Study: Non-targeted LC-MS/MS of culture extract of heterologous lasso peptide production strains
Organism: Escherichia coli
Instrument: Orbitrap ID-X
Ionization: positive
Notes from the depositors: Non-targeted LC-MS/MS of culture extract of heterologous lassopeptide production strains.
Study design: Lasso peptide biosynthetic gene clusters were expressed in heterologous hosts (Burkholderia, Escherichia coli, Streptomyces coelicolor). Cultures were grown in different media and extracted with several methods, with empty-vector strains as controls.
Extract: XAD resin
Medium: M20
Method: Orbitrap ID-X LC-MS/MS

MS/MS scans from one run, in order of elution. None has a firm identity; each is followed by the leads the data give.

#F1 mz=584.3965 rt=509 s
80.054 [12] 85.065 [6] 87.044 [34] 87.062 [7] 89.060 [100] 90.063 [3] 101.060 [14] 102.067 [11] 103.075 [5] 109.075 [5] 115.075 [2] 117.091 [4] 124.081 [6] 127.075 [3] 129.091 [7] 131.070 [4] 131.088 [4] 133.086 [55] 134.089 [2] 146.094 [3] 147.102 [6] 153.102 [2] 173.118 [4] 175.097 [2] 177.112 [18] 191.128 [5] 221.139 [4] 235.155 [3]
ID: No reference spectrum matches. No confident formula. Low-mass fragments fit 147.102 C7H15O3+, 129.091 C7H13O2+, 103.075 C5H11O2+, 101.060 C5H9O2+, 89.060 C4H9O2+, 87.044 C4H7O2+, 85.065 C5H9O+. Commonly read as 89.060 (polyethylene glycol unit), though other structures fit.

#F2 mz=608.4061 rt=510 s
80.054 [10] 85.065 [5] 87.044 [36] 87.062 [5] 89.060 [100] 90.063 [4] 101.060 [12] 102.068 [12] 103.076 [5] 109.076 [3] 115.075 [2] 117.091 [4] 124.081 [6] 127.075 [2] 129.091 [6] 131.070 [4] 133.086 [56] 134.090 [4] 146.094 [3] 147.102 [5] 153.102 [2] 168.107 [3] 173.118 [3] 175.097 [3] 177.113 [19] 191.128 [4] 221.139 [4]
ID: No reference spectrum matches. No confident formula. Low-mass fragments fit 147.102 C7H15O3+, 129.091 C7H13O2+, 103.076 C5H11O2+, 101.060 C5H9O2+, 89.060 C4H9O2+, 87.044 C4H7O2+. Commonly read as 89.060 (polyethylene glycol unit), though other structures fit.

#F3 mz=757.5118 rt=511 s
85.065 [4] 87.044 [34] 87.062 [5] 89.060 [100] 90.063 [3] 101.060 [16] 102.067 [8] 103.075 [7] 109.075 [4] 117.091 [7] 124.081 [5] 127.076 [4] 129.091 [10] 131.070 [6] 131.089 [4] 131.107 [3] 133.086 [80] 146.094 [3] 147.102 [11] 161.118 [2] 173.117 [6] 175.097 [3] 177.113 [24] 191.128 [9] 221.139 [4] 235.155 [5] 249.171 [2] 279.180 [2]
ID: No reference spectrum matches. Formula candidates: C41H73O12+ 0.72. Top candidate: [M+H]+ of C41H72O12. Assuming C41H73O12+: fragments: 235.155 C11H23O5+, 191.128 C9H19O4+, 173.117 C9H17O3+, 147.102 C7H15O3+, 131.070 C6H11O3+, 129.091 C7H13O2+, 127.076 C7H11O2+, 117.091 C6H13O2+, 103.075 C5H11O2+, 101.060 C5H9O2+, 87.044 C4H7O2+, 85.065 C5H9O+.
